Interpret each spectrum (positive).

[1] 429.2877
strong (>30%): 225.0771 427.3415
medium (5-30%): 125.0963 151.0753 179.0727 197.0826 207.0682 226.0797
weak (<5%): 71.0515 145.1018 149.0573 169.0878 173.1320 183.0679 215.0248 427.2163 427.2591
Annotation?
Best ion formula, uncertain: C23H41O7+. A better scan would help confirm this. Some main peaks are unassigned, so the spectrum may be mixed. tR 474 s.

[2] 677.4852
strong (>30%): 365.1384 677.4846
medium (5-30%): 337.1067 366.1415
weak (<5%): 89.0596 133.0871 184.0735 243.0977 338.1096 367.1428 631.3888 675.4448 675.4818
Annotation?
Best ion formula, uncertain: C34H70NaO11+. This ion alone may not settle the call. tR 469 s.

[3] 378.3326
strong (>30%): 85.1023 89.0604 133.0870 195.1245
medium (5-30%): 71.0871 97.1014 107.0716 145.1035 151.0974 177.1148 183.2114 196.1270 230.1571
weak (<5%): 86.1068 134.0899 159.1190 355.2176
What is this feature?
Low-mass fragments fit 97.1014 C7H13+, 89.0604 C4H9O2+, 85.1023 C6H13+, 71.0871 C5H11+. Commonly read as 89.0604 (polyethylene glycol unit), though other structures fit. tR 452 s.

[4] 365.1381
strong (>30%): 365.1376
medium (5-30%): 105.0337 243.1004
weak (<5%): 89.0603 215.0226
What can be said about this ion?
C20H22NaO5+; most likely C20H22O5 as [M+Na]+. No structure assigned. A better scan would help confirm this. Estimated probability 0.84. tR 471 s.
Chance of each structure for C20H22O5 [M+Na]+: Di(propylene glycol) dibenzoate, CC(COCC(C)OC(=O)c1ccccc1)OC(=O)c1ccccc1 23% | 2-(2-benzoyloxypropoxy)propyl benzoate, CC(COC(=O)c1ccccc1)OCC(C)OC(=O)c1ccccc1 16% | 3-(3-benzoyloxypropoxy)propyl benzoate, O=C(OCCCOCCCOC(=O)c1ccccc1)c1ccccc1 12% | 2-(1-benzoyloxypropan-2-yloxy)propyl benzoate, CC(COC(=O)c1ccccc1)OC(C)COC(=O)c1ccccc1 5% | other 44%
Assigned peaks: 365.1376 precursor | 105.0337 C7H5O+

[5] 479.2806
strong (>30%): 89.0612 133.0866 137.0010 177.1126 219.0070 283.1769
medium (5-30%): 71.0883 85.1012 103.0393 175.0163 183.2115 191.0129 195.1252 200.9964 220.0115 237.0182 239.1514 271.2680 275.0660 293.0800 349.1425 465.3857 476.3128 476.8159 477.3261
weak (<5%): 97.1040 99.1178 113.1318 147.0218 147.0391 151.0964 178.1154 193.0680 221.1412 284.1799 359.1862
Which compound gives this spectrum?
Low-mass fragments fit 89.0612 C4H9O2+, 85.1012 C6H13+. Commonly read as 89.0612 (polyethylene glycol unit), though other structures fit. tR 448 s.

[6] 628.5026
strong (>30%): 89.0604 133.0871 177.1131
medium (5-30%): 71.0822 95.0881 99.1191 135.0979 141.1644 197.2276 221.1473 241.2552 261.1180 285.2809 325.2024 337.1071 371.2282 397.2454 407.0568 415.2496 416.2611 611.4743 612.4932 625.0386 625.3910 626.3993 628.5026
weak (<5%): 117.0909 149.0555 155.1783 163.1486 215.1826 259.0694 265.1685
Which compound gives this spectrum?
Best ion formula, uncertain: C32H70NO10+. A better scan would help confirm this. Estimated probability 0.73. tR 471 s.
Chance of each structure for C32H66O10 [M+NH4]+: CCCCCCCCCCCCCCOCCOCCOCCOCCOCCOCCOCCOCCOCCO 30% | CCCCCCCCOCCOCCOCCOCCOCCOCCOCCOCCOCCOCCCCCC 4% | CCCCCCCOCCOCCOCCOCCOCCOCCOCCOCCOCCOCCCCCCC 3% | other 63%
Assigned peaks: 628.5026 precursor | 611.4743 C32H67O10+ | 415.2496 C18H39O10+ | 371.2282 C16H35O9+ | 325.2024 C18H29O5+ | 285.2809 C18H37O2+ | 197.2276 C14H29+ | 177.1131 C8H17O4+ | 163.1486 C12H19+ | 155.1783 C11H23+ | 141.1644 C10H21+ | 133.0871 C6H13O3+ | 117.0909 C6H13O2+ | 89.0604 C4H9O2+

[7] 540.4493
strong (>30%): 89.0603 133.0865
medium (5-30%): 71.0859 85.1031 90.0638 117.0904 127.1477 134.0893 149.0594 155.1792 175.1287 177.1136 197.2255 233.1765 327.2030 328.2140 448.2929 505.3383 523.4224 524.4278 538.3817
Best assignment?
Tentatively CCCCCCCCCCCCCCOCCOCCOCCOCCOCCOCCOCCO or a related isomer (C28H58O8, [M+NH4]+). A better scan would help confirm this. Estimated probability 0.60. tR 474 s.
Chance of each structure for C28H58O8 [M+NH4]+: CCCCCCCCCCCCCCOCCOCCOCCOCCOCCOCCOCCO 60% | other 40%
Assigned peaks: 523.4224 C28H59O8+ | 327.2030 C14H31O8+ | 197.2255 C14H29+ | 155.1792 C11H23+ | 149.0594 C9H9O2+ | 127.1477 C9H19+ | 117.0904 C6H13O2+ | 71.0859 C5H11+

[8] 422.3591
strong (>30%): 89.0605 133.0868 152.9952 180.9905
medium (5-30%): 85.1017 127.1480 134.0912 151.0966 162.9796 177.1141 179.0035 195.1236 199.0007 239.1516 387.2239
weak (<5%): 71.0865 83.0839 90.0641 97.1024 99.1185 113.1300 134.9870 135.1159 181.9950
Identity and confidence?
Low-mass fragments fit 127.1480 C9H19+, 89.0605 C4H9O2+, 85.1017 C6H13+. Commonly read as 89.0605 (polyethylene glycol unit), though other structures fit. tR 459 s.

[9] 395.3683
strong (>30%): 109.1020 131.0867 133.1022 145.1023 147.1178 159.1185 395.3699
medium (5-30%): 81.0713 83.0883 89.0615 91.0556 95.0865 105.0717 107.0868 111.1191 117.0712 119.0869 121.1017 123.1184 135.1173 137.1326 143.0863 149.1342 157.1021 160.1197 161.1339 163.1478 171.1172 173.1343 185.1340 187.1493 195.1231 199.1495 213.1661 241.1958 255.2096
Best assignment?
C29H47+; most likely C29H50O2 as [M+H-2H2O]+. No structure assigned. Class: Steroids and steroid derivatives. Estimated probability 0.90. tR 467 s.
Assigned peaks: 395.3699 precursor | 255.2096 C19H27+ | 241.1958 C18H25+ | 199.1495 C15H19+ | 187.1493 C14H19+ | 185.1340 C14H17+ | 171.1172 C13H15+ | 163.1478 C12H19+ | 161.1339 C12H17+ | 157.1021 C12H13+ | 147.1178 C11H15+ | 145.1023 C11H13+ | 143.0863 C11H11+ | 137.1326 C10H17+ | 135.1173 C10H15+ | 133.1022 C10H13+ | 131.0867 C10H11+ | 123.1184 C9H15+ | 121.1017 C9H13+ | 119.0869 C9H11+ | 117.0712 C9H9+ | 109.1020 C8H13+ | 107.0868 C8H11+ | 95.0865 C7H11+ | 91.0556 C7H7+ | 81.0713 C6H9+

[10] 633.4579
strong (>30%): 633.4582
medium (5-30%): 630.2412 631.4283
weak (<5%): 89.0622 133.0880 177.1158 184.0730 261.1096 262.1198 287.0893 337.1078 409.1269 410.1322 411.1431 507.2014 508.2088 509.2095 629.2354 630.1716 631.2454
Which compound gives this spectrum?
Best ion formula, uncertain: C32H66NaO10+. This ion alone may not settle the call. tR 466 s.

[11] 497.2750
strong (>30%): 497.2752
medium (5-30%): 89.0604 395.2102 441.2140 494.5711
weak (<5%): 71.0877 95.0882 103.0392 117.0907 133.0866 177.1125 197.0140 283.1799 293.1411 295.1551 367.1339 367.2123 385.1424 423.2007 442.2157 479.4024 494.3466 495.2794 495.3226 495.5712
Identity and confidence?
Best ion formula, uncertain: C24H42NaO9+. A better scan would help confirm this. tR 464 s.

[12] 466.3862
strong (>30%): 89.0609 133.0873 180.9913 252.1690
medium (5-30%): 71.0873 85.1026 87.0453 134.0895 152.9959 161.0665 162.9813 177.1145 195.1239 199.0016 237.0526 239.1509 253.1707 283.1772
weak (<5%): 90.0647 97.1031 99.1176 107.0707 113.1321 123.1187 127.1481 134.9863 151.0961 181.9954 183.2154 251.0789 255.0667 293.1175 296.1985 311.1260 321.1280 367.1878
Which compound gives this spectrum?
Low-mass fragments fit 89.0609 C4H9O2+, 87.0453 C4H7O2+, 85.1026 C6H13+, 71.0873 C5H11+. Commonly read as 89.0609 (polyethylene glycol unit), though other structures fit. tR 451 s.

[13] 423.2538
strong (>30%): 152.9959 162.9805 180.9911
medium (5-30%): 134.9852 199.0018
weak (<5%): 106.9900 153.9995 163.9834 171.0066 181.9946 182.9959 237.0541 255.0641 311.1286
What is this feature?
[M+H]+ of C20H39O7P; best candidate, uncertain: dibutyl 2-dibutoxyphosphorylbutanedioate, CCCCOC(=O)CC(C(=O)OCCCC)P(=O)(OCCCC)OCCCC. A better scan would help confirm this. Estimated probability 0.57. tR 450 s.
Chance of each structure for C20H39O7P [M+H]+: dibutyl 2-dibutoxyphosphorylbutanedioate, CCCCOC(=O)CC(C(=O)OCCCC)P(=O)(OCCCC)OCCCC 57% | other 43%
Assigned peaks: 237.0541 C8H14O6P+ | 180.9911 C4H6O6P+ | 162.9805 C4H4O5P+ | 152.9959 C3H6O5P+ | 134.9852 C3H4O4P+

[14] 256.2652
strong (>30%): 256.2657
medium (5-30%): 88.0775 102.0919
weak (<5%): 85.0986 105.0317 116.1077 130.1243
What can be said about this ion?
Likely Palmitamide, CCCCCCCCCCCCCCCC(N)=O or a close isomer (C16H33NO, [M+H]+). Estimated probability 0.76. tR 469 s.
Chance of each structure for C16H33NO [M+H]+: Palmitamide, CCCCCCCCCCCCCCCC(N)=O 76% | other 24%
Assigned peaks: 256.2657 precursor | 130.1243 C7H16NO+ | 116.1077 C6H14NO+ | 102.0919 C5H12NO+

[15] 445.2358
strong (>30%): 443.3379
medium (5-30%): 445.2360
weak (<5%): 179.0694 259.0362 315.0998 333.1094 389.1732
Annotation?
Best ion formula, uncertain: C20H39NaO7P+. A better scan would help confirm this. Some main peaks are unassigned, so the spectrum may be mixed. tR 451 s.

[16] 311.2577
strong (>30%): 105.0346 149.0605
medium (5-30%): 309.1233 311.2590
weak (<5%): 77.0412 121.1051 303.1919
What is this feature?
Ranked ion formulas (unconfirmed): C19H35O3+ (67% of fragment height). tR 462 s.

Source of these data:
Organism: Homo sapiens
Acquired on: maXis
Preparation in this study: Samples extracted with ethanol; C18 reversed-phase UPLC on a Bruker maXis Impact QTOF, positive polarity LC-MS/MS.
Clinical group: healthy late preterm infant
Method: C18 RP-UPLC maXis Impact positive mode
Material: oral cavity swab
Tags: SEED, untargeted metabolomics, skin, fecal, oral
